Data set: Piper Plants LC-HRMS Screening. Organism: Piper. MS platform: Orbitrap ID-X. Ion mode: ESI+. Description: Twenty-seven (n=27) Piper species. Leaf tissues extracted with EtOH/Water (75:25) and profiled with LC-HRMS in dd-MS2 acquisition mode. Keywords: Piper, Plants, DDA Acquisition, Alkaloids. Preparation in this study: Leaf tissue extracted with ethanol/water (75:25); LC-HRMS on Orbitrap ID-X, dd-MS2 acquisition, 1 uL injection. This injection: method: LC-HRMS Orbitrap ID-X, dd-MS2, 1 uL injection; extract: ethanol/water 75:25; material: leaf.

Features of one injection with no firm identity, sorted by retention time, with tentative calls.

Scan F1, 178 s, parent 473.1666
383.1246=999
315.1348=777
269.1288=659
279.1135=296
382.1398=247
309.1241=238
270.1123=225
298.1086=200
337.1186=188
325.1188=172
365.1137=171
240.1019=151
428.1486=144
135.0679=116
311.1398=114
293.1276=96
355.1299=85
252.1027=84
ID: Likely formula C22H24N4O8 ([M+H]+, ion C22H25N4O8+).

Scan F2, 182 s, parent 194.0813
122.0608=999 <C7H8NO+ (loss of C3H4O2)>
135.0448=825
150.0559=615
94.0655=530 <C6H8N+>
110.0606=400 <C6H8NO+ (loss of C4H4O2)>
58.0654=382 <C3H8N+>
138.0558=339
107.0497=269 <C7H7O+ (loss of C3H5NO2)>
67.0545=112 <C5H7+>
93.0577=100 <C6H7N+•>
80.0498=94 <C5H6N+>
121.0528=92
82.9332=81
118.9548=79
142.9795=47
128.9865=41
82.0653=37
63.9630=36
ID: The ion is C10H12NO3+. This scan alone may not settle the call.

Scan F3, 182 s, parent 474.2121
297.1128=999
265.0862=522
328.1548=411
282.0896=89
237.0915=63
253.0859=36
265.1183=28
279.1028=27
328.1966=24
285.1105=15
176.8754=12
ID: Likely formula C25H31NO8 ([M+H]+, ion C25H32NO8+).

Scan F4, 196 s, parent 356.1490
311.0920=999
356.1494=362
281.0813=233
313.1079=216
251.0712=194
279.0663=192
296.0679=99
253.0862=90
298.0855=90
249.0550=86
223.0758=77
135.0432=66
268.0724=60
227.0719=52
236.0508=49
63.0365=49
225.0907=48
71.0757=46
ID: The ion is C20H22NO5+.

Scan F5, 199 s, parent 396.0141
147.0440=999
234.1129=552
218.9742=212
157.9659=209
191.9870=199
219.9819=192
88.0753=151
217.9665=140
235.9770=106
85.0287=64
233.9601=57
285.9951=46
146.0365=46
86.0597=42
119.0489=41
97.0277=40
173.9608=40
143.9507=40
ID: Losses from the precursor: C6H8O6 to 219.9819. By mass alone: 88.0753 C4H10NO+, 85.0287 C4H5O2+. Formula: undetermined. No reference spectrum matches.

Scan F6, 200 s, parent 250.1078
147.0450=999
84.0447=415 <C4H6NO+>
107.0496=318 <C7H7O+>
119.0498=310 <C8H7O+>
91.0546=74 <C7H7+>
56.0497=42 <C3H6N+>
69.0337=40 <C4H5O+>
192.1023=19
ID: Likely formula C13H15NO4 ([M+H]+, ion C13H16NO4+). Class: Cinnamic acids and derivatives.
Ranked candidates for C13H15NO4 [M+H]+: 4-[[(E)-3-(4-hydroxyphenyl)prop-2-enoyl]amino]butanoic acid, O=C(O)CCCNC(=O)C=Cc1ccc(O)cc1 (in silico): 14%; something else: 86%

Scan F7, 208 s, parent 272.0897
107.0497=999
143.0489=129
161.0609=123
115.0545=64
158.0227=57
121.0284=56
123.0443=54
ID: By mass alone: 123.0443 C7H7O2+, 115.0545 C9H7+. Formula: undetermined. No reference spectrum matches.

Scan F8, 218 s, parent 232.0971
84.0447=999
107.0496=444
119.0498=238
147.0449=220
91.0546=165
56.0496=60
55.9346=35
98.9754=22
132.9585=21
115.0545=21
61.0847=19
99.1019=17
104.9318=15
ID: By mass alone: 91.0546 C7H7+, 84.0447 C4H6NO+, 56.0496 C3H6N+. Commonly read as 91.0546 (benzyl or tropylium), 84.0447 (glutamate or glutamine fragment), though other structures fit. Formula: undetermined. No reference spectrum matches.

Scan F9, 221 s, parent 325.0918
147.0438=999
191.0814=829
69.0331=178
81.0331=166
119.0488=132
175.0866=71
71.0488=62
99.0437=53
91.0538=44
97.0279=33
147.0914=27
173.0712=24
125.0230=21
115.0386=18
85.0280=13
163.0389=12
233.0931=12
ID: By mass alone: 99.0437 C5H7O2+, 81.0331 C5H5O+, 71.0488 C4H7O+, 69.0331 C4H5O+. Formula: undetermined. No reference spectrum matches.

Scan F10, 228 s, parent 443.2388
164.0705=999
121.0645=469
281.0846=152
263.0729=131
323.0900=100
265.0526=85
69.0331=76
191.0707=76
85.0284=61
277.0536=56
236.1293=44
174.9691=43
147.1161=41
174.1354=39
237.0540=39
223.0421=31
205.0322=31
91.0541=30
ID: By mass alone: 121.0645 C8H9O+, 85.0284 C4H5O2+, 69.0331 C4H5O+. Formula: undetermined. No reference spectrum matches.

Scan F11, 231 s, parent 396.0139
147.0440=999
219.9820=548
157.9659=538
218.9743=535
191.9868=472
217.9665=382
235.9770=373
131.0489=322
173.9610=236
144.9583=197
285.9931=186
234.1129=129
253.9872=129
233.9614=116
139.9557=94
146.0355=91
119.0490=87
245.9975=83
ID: Losses from the precursor: C6H10O5 to 233.9614, C6H8O6 to 219.9820. Formula: undetermined. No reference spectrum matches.

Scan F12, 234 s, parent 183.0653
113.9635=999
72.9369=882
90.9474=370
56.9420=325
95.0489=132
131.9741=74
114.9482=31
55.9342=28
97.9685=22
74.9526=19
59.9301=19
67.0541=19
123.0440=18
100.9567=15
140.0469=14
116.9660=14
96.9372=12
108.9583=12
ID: The ion is C9H11O4+. Some main peaks are unassigned, so the spectrum may be mixed.

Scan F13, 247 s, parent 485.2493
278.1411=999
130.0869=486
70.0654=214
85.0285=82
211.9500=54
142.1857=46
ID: By mass alone: 85.0285 C4H5O2+, 70.0654 C4H8N+. Commonly read as 70.0654 (proline immonium), though other structures fit. Formula: undetermined. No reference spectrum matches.

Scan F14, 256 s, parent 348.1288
147.0441=999 <C9H7O2+>
84.0442=787 <C4H6NO+>
85.0283=256 <C4H5O2+>
193.9975=222
192.9949=208
103.0388=174 <C4H7O3+>
127.0390=147 <C6H7O3+>
126.0549=133 <C6H8NO2+>
260.9839=98
218.9740=92
119.0488=82 <C8H7O+>
113.9638=63
109.0272=56
166.9783=56
99.0437=53 <C5H7O2+>
136.0613=51
148.0472=47
139.0038=44
ID: Tentative composition C14H22NO9+.

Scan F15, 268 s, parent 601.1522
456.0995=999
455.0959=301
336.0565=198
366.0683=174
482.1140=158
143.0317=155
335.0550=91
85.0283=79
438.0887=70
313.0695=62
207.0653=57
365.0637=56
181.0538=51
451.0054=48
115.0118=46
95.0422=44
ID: The ion is C27H30NaO14+. This scan alone may not settle the call.

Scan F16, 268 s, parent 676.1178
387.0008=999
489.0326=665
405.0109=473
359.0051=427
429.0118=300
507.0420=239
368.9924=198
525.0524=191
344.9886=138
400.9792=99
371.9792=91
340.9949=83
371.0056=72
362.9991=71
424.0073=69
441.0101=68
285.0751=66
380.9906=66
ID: Candidate ion formulas, none certain: C26H30NO18S+ (score 0.10, explains 100%); C20H31NNaO23+ (score 0.09, explains 100%). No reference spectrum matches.

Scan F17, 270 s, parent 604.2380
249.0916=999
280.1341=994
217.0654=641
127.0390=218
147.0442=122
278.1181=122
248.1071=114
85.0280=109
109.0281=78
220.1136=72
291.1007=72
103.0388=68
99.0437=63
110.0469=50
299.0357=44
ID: By mass alone: 127.0390 C6H7O3+, 109.0281 C6H5O2+, 103.0388 C4H7O3+, 99.0437 C5H7O2+, 85.0280 C4H5O2+. Formula: undetermined. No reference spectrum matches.

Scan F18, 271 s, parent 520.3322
89.0594=999 <C4H9O2+ from *CCOCCO>
133.0859=457 <C6H13O3+ from *CCOCCOCCO>
87.0438=128 <C4H7O2+>
88.3557=42
128.5392=39
105.2155=38
129.3449=35
111.6944=33
75.5468=31
ID: [M+NH4]+ of C22H46O12: undecaethylene glycol, OCCOCCOCCOCCOCCOCCOCCOCCOCCOCCOCCO. Class: Organooxygen compounds.
Ranked candidates for C22H46O12 [M+NH4]+: undecaethylene glycol, OCCOCCOCCOCCOCCOCCOCCOCCOCCOCCOCCO: 95%; something else: 5%

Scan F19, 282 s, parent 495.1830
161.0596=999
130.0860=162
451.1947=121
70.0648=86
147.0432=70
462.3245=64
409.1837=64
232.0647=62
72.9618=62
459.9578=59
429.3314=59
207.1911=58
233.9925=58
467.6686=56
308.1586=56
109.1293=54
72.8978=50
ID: By mass alone: 130.0860 C6H12NO2+, 70.0648 C4H8N+. Formula: undetermined. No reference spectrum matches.

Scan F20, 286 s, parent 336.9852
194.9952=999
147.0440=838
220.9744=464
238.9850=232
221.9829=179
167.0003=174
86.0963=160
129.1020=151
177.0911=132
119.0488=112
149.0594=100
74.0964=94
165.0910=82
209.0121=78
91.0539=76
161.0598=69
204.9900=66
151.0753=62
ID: By mass alone: 129.1020 C6H13N2O+, 91.0539 C7H7+, 86.0963 C5H12N+, 74.0964 C4H12N+. Commonly read as 86.0963 (leucine or isoleucine immonium), though other structures fit. Formula: undetermined. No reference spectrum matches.

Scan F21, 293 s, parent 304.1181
151.0388=999 <C8H7O3+>
208.8832=427
190.8721=135
180.8883=135
226.8947=103
137.0592=103 <C8H9O2+>
109.9355=31
ID: Tentative composition C16H18NO5+.

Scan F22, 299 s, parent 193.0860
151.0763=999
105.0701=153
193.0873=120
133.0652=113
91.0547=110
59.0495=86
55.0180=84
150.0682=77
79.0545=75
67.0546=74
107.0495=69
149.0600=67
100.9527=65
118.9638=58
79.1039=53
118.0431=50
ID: The ion is C11H13O3+.

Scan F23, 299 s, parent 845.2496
177.0547=999 <C10H9O3+>
313.0711=294 <C17H13O6+>
251.0920=219
219.0651=193 <C12H11O4+>
397.0933=118
145.0285=115 <C9H5O2+>
415.1063=86 <C14H23O14+>
433.1136=56 <C21H21O10+>
271.0605=49 <C15H11O5+>
337.0718=47
587.2537=38
419.8975=38
611.3154=36
737.2913=35
514.7545=32
527.8765=30
101.9462=18
ID: Likely formula C40H44O20 ([M+H]+, ion C40H45O20+). Class: Flavonoids.

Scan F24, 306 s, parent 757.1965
163.0388=999 <C9H7O3+>
313.0704=899 <C17H13O6+>
433.1119=456 <C21H21O10+>
415.1013=354 <C21H19O9+>
397.0906=243 <C21H17O8+>
337.0698=181 <C19H13O6+>
271.0600=160 <C15H11O5+>
295.0607=84
367.0805=81 <C20H15O7+>
283.0603=77 <C16H11O5+>
307.0795=50 <C15H15O7+>
379.0801=49 <C21H15O7+>
145.0284=36
351.0872=30
135.0438=29
343.0823=29
313.1127=25
594.9999=21
ID: [M+H]+ of C36H36O18; a weak lead is O=C(C=Cc1ccc(O)c(O)c1)OCC1OC(OC2C(c3c(O)cc4oc(-c5ccc(O)cc5)cc(=O)c4c3O)OC(CO)C(O)C2O)C(O)C(O)C1O or something close to it. Class: Flavonoids.
Ranked candidates for C36H36O18 [M+H]+: O=C(C=Cc1ccc(O)c(O)c1)OCC1OC(OC2C(c3c(O)cc4oc(-c5ccc(O)cc5)cc(=O)c4c3O)OC(CO)C(O)C2O)C(O)C(O)C1O: 23%; Isovitexin 7-O-(6'''-caffeoyl)-glucopyranoside, O=C(C=Cc1ccc(O)c(O)c1)OCC1OC(Oc2cc3oc(-c4ccc(O)cc4)cc(=O)c3c(O)c2C2OC(CO)C(O)C(O)C2O)C(O)C(O)C1O: 8%; something else: 69%

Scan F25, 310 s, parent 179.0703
55.9342=999
133.0646=739 <C9H9O+ (loss of CH2O2)>
91.0539=353 <C7H7+ (loss of C3H4O3)>
79.0539=242 <C6H7+>
118.0412=186 <C8H6O+•>
103.0539=185 <C8H7+ (loss of C2H4O3)>
161.0593=150 <C10H9O2+ (loss of H2O)>
105.0696=133 <C8H9+ (loss of C2H2O3)>
128.9507=115
95.0489=108 <C6H7O+ (loss of C4H4O2)>
96.9606=102
119.0491=95 <C8H7O+ (loss of C2H4O2)>
68.9426=63
55.0176=63 <C3H3O+>
93.0694=60 <C7H9+ (loss of C3H2O3)>
114.9483=59
109.0646=53 <C7H9O+ (loss of C3H2O2)>
147.0435=49 <C9H7O2+ (loss of CH4O)>
ID: Tentative composition C10H11O3+. Possibly formed in the source.
